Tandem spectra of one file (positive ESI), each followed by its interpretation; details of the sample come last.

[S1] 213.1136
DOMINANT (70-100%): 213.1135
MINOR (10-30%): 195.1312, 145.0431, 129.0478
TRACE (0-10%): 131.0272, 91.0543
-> Best ion formula, uncertain: C12H13N4+. Another ion of the same compound would help confirm this. Retention time: 13.8 min.

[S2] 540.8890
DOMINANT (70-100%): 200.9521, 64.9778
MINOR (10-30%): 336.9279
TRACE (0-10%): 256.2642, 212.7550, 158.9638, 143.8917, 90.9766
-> Likely inorganic or metal-containing ion. Retention time: 13.8 min.

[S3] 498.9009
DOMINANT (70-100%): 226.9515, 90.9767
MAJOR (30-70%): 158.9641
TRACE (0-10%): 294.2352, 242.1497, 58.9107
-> Probably not a sample metabolite as such: salt cluster ion, C7H3O10F6Na6+. Retention time: 13.9 min.

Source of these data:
Acquired on: Q Exactive
This injection: method: C18 reversed-phase, positive mode, Q Exactive DDA; run type: blank
Dataset: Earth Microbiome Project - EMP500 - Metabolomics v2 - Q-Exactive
